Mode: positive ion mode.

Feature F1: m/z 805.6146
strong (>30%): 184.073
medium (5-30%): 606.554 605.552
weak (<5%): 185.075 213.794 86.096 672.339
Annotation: Ion formula C44H87NO9P+; adduct and structure open. What was isolated is the M+1 isotope of that ion. Elutes at 16.7 min. Energy setting: 30.

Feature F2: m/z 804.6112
strong (>30%): 184.073 [C5H15NO4P+] 605.549 [C39H73O4+]
medium (5-30%): 185.077 606.557 [C35H77NO4P+] 95.085 [C7H11+] 170.058 [C4H13NO4P+] 111.117 [C8H15+] 635.619 339.289 [C21H39O3+] 265.250
Annotation: Tentative composition C44H87NO9P+. Elutes at 16.7 min. Energy setting: 30.

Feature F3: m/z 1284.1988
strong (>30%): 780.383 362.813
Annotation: Tentative composition C78H159N2O10+. Another ion of the same compound would help confirm this. Some main peaks are unassigned, so the spectrum may be mixed. Elutes at 16.7 min. Energy setting: 30.

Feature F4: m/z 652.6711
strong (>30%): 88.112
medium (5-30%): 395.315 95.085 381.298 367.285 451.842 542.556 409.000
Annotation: Candidate ion formulas, none certain: C41H86N3O2+ (score 0.08, explains 39%). By mass alone: 95.085 C7H11+, 88.112 C5H14N+. The spectrum may be mixed. Elutes at 16.7 min. Energy setting: 30.

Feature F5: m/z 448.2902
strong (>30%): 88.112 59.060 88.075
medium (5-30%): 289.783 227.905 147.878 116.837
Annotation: By mass alone: 88.112 C5H14N+, 88.075 C4H10NO+, 59.060 C2H7N2+. Elutes at 16.7 min. Energy setting: 30.

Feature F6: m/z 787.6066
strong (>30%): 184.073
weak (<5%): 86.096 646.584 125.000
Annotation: Tentative composition C44H85NO8P+. Likely class: Glycerophospholipids. What was isolated is the M+1 isotope of that ion. The spectrum may be mixed. Elutes at 16.7 min. Energy setting: 30.

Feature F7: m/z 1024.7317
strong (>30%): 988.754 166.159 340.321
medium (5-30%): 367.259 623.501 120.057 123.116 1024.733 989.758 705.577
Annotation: Mass differences fit HCl to 988.754. By mass alone: 166.159 C11H20N+, 123.116 C9H15+. Elutes at 16.7 min. Energy setting: 30.

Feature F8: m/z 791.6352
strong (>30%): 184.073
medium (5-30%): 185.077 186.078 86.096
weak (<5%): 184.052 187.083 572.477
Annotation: Ion formula C44H89NO8P+; adduct and structure open. What was isolated is the M+1 isotope of that ion. The spectrum may be mixed. Elutes at 16.7 min. Energy setting: 30.

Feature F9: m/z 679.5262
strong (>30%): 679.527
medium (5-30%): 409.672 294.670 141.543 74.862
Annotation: Tentative composition C42H72NaO5+. Another ion of the same compound would help confirm this. Elutes at 16.7 min. Energy setting: 30.

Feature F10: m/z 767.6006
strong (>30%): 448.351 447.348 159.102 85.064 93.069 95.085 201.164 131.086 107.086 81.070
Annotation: Ion formula C48H80NO6+; adduct and structure open. Likely class: Glycerolipids. What was isolated is the M+1 isotope of that ion. Elutes at 16.7 min. Energy setting: 30.

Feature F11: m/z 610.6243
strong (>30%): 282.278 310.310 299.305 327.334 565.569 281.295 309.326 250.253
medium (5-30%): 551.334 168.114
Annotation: Candidate ion formulas, none certain: C38H80N3O2+ (score 0.60, explains 64%). Top candidate: [M+H]+ of C38H79N3O2. Under C38H80N3O2+: fragment formulas: 310.310 C20H40NO+, 309.326 C20H41N2+, 299.305 C18H39N2O+, 282.278 C18H36NO+, 281.295 C18H37N2+, 250.253 C17H32N+. Elutes at 16.7 min. Energy setting: 30.

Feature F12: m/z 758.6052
strong (>30%): 619.566 [C40H75O4+]
medium (5-30%): 620.568 95.085 [C7H11+] 97.101 [C7H13+] 109.101 [C8H13+] 83.085 [C6H11+]
weak (<5%): 81.070 [C6H9+] 111.116 [C8H15+] 85.101 322.311
Annotation: Tentative composition C43H85NO7P+. Likely class: Glycerophospholipids. Elutes at 16.7 min. Energy setting: 30.

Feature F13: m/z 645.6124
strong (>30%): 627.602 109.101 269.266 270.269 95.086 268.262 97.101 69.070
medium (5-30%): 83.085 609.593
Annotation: By mass alone: 109.101 C8H13+, 97.101 C7H13+, 95.086 C7H11+, 83.085 C6H11+, 69.070 C5H9+. Elutes at 16.7 min. Energy setting: 30.

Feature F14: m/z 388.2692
strong (>30%): 88.112 [C5H14N+] 102.128 [C6H16N+]
medium (5-30%): 382.410 70.076
Annotation: Tentative composition C20H38NO6+. Another ion of the same compound would help confirm this. The spectrum may be mixed. Elutes at 16.7 min. Energy setting: 30.

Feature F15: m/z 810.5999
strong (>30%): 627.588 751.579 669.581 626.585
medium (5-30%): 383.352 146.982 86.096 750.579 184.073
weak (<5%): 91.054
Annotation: Ion formula C46H85NO8P+; adduct and structure open. Elutes at 16.7 min. Energy setting: 30.

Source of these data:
Species: Caenorhabditis elegans
Mass spectrometer: Thermo Orbitrap ID-X Tribrid
Sample: medium: NGM plates with OP50, 51 mM NaCl; genotype: wild type; time: day 1 adult; method: positive mode lipidomics, C18; material: whole worms (day 1 adults); chromatography: Reversed phase; Thermo Accucore Vanquish C18+ UHPLC (100 x 2.1mm, 1.5um)
Dataset: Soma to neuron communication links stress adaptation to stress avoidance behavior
